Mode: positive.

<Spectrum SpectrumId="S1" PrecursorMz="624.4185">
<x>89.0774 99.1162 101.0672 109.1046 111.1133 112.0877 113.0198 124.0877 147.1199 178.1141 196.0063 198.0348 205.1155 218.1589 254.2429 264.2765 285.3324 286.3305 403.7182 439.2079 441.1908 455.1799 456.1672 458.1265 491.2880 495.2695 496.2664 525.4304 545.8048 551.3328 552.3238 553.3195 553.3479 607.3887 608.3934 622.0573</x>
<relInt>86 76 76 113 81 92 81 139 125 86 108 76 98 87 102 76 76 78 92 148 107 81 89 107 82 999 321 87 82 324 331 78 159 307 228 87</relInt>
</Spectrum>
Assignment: Ion formula probably C38H59NO4P+. This ion alone may not settle the call. Elutes at 12.3 min.

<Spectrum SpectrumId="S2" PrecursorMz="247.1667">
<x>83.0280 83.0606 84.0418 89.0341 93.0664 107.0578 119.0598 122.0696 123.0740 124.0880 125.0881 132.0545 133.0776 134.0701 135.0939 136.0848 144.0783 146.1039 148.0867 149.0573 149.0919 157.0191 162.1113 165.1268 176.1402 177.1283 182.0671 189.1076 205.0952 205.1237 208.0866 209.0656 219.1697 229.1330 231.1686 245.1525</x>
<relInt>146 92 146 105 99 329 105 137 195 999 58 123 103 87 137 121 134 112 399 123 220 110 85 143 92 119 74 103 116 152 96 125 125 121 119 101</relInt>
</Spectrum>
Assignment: Ion formula probably C12H19N6+. This scan alone may not settle the call. Much of the strong signal is not assigned to this ion. Elutes at 12.4 min.

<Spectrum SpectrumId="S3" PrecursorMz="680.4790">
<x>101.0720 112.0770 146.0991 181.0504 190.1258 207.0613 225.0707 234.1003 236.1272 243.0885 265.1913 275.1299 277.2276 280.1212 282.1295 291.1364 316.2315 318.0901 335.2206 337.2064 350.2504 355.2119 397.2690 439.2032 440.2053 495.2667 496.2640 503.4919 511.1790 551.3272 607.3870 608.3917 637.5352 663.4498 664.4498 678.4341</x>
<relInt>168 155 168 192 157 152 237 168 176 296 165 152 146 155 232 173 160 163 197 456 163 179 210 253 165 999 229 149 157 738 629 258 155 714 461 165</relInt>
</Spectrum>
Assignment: Fragments: 551.3272 C34H48O4P+, 495.2667 C30H40O4P+. Ion formula probably C42H67NO4P+. Elutes at 12.4 min.

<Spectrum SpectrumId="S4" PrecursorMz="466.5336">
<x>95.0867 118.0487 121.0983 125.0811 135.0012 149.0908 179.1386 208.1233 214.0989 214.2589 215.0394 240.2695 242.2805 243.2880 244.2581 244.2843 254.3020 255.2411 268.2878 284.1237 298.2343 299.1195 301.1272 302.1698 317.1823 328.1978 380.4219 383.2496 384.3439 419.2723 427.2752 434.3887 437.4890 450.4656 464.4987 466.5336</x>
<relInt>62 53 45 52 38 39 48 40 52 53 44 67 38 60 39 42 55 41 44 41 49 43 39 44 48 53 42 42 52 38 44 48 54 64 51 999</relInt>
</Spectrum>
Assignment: Ion formula probably C32H68N+. Elutes at 12.5 min.

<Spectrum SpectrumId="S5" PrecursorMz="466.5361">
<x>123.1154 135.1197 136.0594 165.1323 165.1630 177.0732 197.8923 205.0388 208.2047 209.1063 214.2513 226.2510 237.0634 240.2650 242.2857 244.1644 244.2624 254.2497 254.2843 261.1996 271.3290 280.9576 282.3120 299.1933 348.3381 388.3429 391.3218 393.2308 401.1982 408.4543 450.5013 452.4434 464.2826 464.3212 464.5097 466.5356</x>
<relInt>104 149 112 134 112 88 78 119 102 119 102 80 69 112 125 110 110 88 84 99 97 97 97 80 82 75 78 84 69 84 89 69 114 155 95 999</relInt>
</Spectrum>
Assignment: Ion formula probably C32H68N+. This scan alone may not settle the call. Elutes at 13.0 min.

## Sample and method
Organism listed for the study: Homo sapiens
Acquired on: maXis
Study design: Co-cultures of cystic fibrosis sputum samples with fermented food samples were grown in the WinCF system. Designs include fermented foods alone, sputum alone, sputum with food, and fermented foods at varying pH.
Food sample: FF10
Material: fermented food
Data set: CF Sputum vs. Food
